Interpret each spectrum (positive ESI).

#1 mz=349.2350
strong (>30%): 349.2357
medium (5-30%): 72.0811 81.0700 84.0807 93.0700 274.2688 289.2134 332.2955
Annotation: Precursor loses C2H4O2 to 289.2134. Small ions: 93.0700 C7H9+, 84.0807 C5H10N+, 81.0700 C6H9+, 72.0811 C4H10N+. Commonly read as 84.0807 (lysine or pipecolate immonium), though other structures fit. No confident formula. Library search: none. RT 4.4 min.

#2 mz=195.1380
strong (>30%): 81.0337 [C5H5O+] 121.0649 [C8H9O+ (loss of C4H10O)] 154.1226 195.1383 [precursor]
medium (5-30%): 55.0549 [C4H7+] 57.0339 [C3H5O+] 67.0545 [C5H7+] 69.0702 [C5H9+] 71.0495 [C4H7O+] 79.0545 [C6H7+] 81.0700 [C6H9+] 83.0492 [C5H7O+] 84.9599 91.0545 [C7H7+] 93.0700 [C7H9+] 95.0493 [C6H7O+] 95.0856 [C7H11+] 97.0648 [C6H9O+ (loss of C6H10O)] 102.9706 105.0701 [C8H9+ (loss of C4H10O2)] 107.0491 [C7H7O+ (loss of C5H12O)] 107.0854 [C8H11+ (loss of C4H8O2)] 109.1010 [C8H13+ (loss of C4H6O2)] 111.0805 [C7H11O+ (loss of C5H8O)] 117.0703 [C9H9+ (loss of C3H10O2)] 119.0863 [C9H11+ (loss of C3H8O2)] 121.1011 [C9H13+ (loss of C3H6O2)] 131.0858 [C10H11+ (loss of C2H8O2)] 133.1013 [C10H13+ (loss of C2H6O2)] 135.0806 [C9H11O+ (loss of C3H8O)] 135.1171 [C10H15+ (loss of C2H4O2)] 136.0477 149.1327 [C11H17+ (loss of CH2O2)] 159.1172 [C12H15+ (loss of 2 H2O)] 167.1434 [C11H19O+ (loss of CO)] 177.1276 [C12H17O+ (loss of H2O)]
Annotation: Ion C12H19O2+, likely [M+H]+ of C12H18O2; structure open. RT 4.5 min.

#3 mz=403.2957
strong (>30%): 114.0913 [C6H12NO+] 403.2956 [precursor]
medium (5-30%): 67.0546 [C5H7+] 69.0703 [C5H9+] 70.0653 [C4H8N+] 72.0811 [C4H10N+] 81.0701 [C6H9+] 95.0856 [C7H11+] 105.0698 [C8H9+] 109.1012 [C8H13+] 119.0858 [C9H11+] 123.1170 [C9H15+] 129.0699 [C10H9+] 131.1182 [C6H15N2O+] 135.0813 [C9H11O+] 147.0807 [C10H11O+] 151.0754 [C9H11O2+] 161.0963 [C11H13O+] 163.0752 [C10H11O2+] 175.0757 [C11H11O2+] 175.1120 [C12H15O+] 185.0959 [C13H13O+] 199.1118 [C14H15O+] 203.1062 [C13H15O2+] 227.1797 [C17H23+] 245.1902 [C17H25O+] 255.1738 [C18H23O+] 273.1853 [C18H25O2+] 284.2595 [C17H34NO2+] 285.2610 344.2599 361.2897
weak (<5%): 55.0547 [C4H7+] 83.0857 [C6H11+] 107.0856 [C8H11+] 253.1538 [C13H21N2O3+]
Annotation: Ion formula probably C24H39N2O3+. RT 4.5 min.

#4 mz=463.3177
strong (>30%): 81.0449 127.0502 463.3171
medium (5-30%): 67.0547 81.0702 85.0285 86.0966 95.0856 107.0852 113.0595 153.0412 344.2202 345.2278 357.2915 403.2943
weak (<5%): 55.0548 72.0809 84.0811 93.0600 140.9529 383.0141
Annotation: Small ions: 127.0502 C5H7N2O2+, 113.0595 C6H9O2+, 107.0852 C8H11+, 95.0856 C7H11+, 86.0966 C5H12N+, 85.0285 C4H5O2+, 81.0702 C6H9+, 81.0449 C4H5N2+, 67.0547 C5H7+. No confident formula. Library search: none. RT 4.5 min.

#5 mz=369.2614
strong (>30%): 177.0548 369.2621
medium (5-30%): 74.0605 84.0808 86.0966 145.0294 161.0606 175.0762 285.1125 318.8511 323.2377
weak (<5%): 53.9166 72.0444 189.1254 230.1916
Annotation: Small ions: 86.0966 C5H12N+, 84.0808 C5H10N+, 74.0605 C3H8NO+, 72.0444 C3H6NO+. No confident formula. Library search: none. RT 4.6 min.

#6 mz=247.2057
strong (>30%): 93.0700 [C7H9+] 107.0856 [C8H11+] 121.1013 [C9H13+] 124.0870 229.1953 [C17H25+ (loss of H2O)] 247.2059 [precursor]
medium (5-30%): 67.0546 [C5H7+] 79.0547 [C6H7+] 81.0701 [C6H9+] 91.0542 [C7H7+] 95.0856 [C7H11+] 105.0701 [C8H9+] 109.1012 [C8H13+] 119.0858 [C9H11+] 131.0859 [C10H11+] 133.1010 [C10H13+] 135.1170 [C10H15+] 145.1013 [C11H13+] 147.1167 [C11H15+] 148.0867 149.1327 [C11H17+ (loss of C6H10O)] 159.1165 [C12H15+ (loss of C5H12O)] 161.1327 [C12H17+ (loss of C5H10O)] 173.1325 [C13H17+ (loss of C4H10O)] 187.1486 [C14H19+ (loss of C3H8O)] 189.1633 [C14H21+ (loss of C3H6O)]
weak (<5%): 55.0548 [C4H7+] 69.0702 71.0494 [C4H7O+] 83.0857 [C6H11+] 97.1015 [C7H13+] 137.0967 151.1123 [C10H15O+ (loss of C7H12)] 187.8771 192.1088
Annotation: Composition C17H27O+; not identified further. RT 4.6 min.

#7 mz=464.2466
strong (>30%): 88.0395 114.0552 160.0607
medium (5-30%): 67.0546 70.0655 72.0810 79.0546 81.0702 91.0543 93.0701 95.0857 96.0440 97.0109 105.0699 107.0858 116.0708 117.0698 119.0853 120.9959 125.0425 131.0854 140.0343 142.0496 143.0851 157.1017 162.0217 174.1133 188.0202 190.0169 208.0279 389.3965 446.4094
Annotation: Ranked ion formulas (unconfirmed): C25H38NO5S+ (96% of fragment height). If right, neutral C25H37NO5S, [M+H]+. If C25H38NO5S+: peaks explained: 208.0279 C6H10NO5S+, 190.0169 C6H8NO4S+, 174.1133 C8H16NO3+, 162.0217 C5H8NO3S+, 160.0607 C6H10NO4+, 157.1017 C12H13+, 143.0851 C11H11+, 142.0496 C6H8NO3+, 140.0343 C6H6NO3+, 131.0854 C10H11+, 125.0425 C7H9S+, 120.9959 C3H5O3S+, 119.0853 C9H11+, 117.0698 C9H9+, 116.0708 C5H10NO2+, 114.0552 C5H8NO2+, 107.0858 C8H11+, 105.0699 C8H9+, 97.0109 C5H5S+, 96.0440 C5H6NO+, 95.0857 C7H11+, 93.0701 C7H9+, 91.0543 C7H7+, 88.0395 C3H6NO2+, 81.0702 C6H9+, 79.0546 C6H7+, 72.0810 C4H10N+, 70.0655 C4H8N+, 67.0546 C5H7+. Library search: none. RT 4.6 min.

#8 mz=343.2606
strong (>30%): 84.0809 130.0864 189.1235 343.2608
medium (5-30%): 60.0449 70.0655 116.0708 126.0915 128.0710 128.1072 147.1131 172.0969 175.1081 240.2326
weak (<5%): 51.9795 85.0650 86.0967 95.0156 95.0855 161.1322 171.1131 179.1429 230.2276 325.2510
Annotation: Small ions: 172.0969 C8H14NO3+, 147.1131 C6H15N2O2+, 130.0864 C6H12NO2+, 128.1072 C7H14NO+, 128.0710 C6H10NO2+, 126.0915 C7H12NO+, 116.0708 C5H10NO2+, 84.0809 C5H10N+, 70.0655 C4H8N+, 60.0449 C2H6NO+. Commonly read as 84.0809 (lysine or pipecolate immonium), though other structures fit. No confident formula. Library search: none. RT 4.6 min.

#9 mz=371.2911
strong (>30%): 84.0810 [C5H10N+] 130.0864 [C6H12NO2+] 189.1236 [C8H17N2O3+] 371.2938 [precursor]
medium (5-30%): 60.0448 [C2H6NO+] 116.0707 [C5H10NO2+] 126.0915 [C7H12NO+] 128.0705 [C6H10NO2+] 128.1070 [C7H14NO+] 147.1131 [C6H15N2O2+] 172.0968 [C8H14NO3+] 177.0547 [C10H9O3+] 325.2537 353.2486
weak (<5%): 70.0655 [C4H8N+] 86.0967 95.0856 [C7H11+] 105.0703 107.0856 109.1009 119.0858 121.1012 123.0809 125.1072 133.1014 [C10H13+] 137.0600 144.1020 145.0285 157.0975 171.1135 173.1321 175.1087 [C7H15N2O3+] 207.1744 [C14H23O+] 215.1804 261.1853 335.2384
Annotation: Ion formula probably C20H39N2O4+. RT 4.6 min.

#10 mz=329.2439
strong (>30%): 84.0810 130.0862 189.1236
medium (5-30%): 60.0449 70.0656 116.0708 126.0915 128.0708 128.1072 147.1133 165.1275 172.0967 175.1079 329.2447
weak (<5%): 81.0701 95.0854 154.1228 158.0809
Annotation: Ranked ion formulas (unconfirmed): C17H33N2O4+ (100% of fragment height). If right, neutral C17H32N2O4, [M+H]+. If C17H33N2O4+: peaks explained: 189.1236 C8H17N2O3+, 175.1079 C7H15N2O3+, 172.0967 C8H14NO3+, 165.1275 C11H17O+, 158.0809 C7H12NO3+, 154.1228 C9H16NO+, 147.1133 C6H15N2O2+, 130.0862 C6H12NO2+, 128.1072 C7H14NO+, 128.0708 C6H10NO2+, 126.0915 C7H12NO+, 116.0708 C5H10NO2+, 95.0854 C7H11+, 84.0810 C5H10N+, 81.0701 C6H9+, 70.0656 C4H8N+, 60.0449 C2H6NO+. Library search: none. RT 4.6 min.

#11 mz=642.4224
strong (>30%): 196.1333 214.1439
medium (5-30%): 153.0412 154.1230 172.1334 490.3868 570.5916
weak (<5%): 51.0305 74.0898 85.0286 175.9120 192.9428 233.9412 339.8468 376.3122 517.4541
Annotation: Small ions: 172.1334 C9H18NO2+, 154.1230 C9H16NO+. No confident formula. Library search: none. RT 4.6 min.

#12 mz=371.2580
strong (>30%): 147.1168 [C11H15+] 268.2636 325.2527 [C23H33O+ (loss of CH2O2)] 371.2581 [precursor]
medium (5-30%): 145.1011 [C11H13+] 161.1325 [C12H17+] 165.1274 [C11H17O+] 199.1481 [C15H19+] 211.1482 [C16H19+] 213.1638 [C16H21+] 307.2421 [C23H31+ (loss of CH2O2 + H2O)] 335.2371 [C24H31O+ (loss of 2 H2O)] 353.2476 [C24H33O2+ (loss of H2O)]
weak (<5%): 81.0700 95.0855 105.0698 [C8H9+] 107.0855 109.1012 119.0854 133.1011 [C10H13+] 159.1168 [C12H15+] 173.1325 197.1322 243.1382
Annotation: Composition C24H35O3+; not identified further. Likely class: Steroids and steroid derivatives. RT 4.7 min.
Ranked candidates for C24H36O4 [M+H-H2O]+: 42% 3,12-Diketocholanic acid, CC(CCC(=O)O)C1CCC2C3CCC4CC(=O)CCC4(C)C3CC(=O)C12C | 58% none of these

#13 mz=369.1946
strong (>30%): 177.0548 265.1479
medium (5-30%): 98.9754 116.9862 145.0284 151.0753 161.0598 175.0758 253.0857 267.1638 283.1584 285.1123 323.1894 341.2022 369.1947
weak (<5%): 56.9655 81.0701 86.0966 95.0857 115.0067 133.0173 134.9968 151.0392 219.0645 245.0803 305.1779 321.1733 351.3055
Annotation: Reads as calcium adduct ion (CaC18H33O5+). RT 4.8 min.

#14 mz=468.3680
strong (>30%): 350.3056 [C22H40NO2+] 468.3687 [precursor]
medium (5-30%): 67.0547 [C5H7+] 81.0701 [C6H9+] 86.0965 [C5H12N+] 95.0856 [C7H11+] 154.1227 [C9H16NO+] 304.3006 [C21H38N+] 308.2570
weak (<5%): 69.0703 [C5H9+] 88.0397 93.0701 109.1012 121.1013 135.1169 [C10H15+] 149.1328 432.3499
Annotation: Ion formula probably C27H50NO5+. RT 4.8 min.

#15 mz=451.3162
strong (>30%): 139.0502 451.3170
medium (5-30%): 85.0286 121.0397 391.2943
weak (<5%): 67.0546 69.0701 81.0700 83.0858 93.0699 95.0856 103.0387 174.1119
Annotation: Small ions: 139.0502 C6H7N2O2+, 85.0286 C4H5O2+. No confident formula. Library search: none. RT 4.8 min.

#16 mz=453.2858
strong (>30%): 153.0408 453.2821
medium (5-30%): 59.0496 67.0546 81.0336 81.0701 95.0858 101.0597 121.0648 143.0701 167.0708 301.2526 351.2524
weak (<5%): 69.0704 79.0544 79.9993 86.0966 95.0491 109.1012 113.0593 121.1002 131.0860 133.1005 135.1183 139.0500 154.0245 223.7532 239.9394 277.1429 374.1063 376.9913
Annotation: Small ions: 167.0708 C9H11O3+, 143.0701 C7H11O3+, 121.0648 C8H9O+, 101.0597 C5H9O2+, 95.0858 C7H11+, 81.0701 C6H9+, 81.0336 C5H5O+, 67.0546 C5H7+, 59.0496 C3H7O+. Ranked ion formulas (unconfirmed): C26H37N4O3+ (93% of fragment height). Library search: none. RT 4.9 min.

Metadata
Species: Homo sapiens
Acquired on: Q Exactive
Sample metadata: time: 14 days after diet start; material: feces; clinical group: rheumatoid arthritis; treatment: Rox diet
Data set: Pilot Data - Human Rheumatoid arthritis
Keywords: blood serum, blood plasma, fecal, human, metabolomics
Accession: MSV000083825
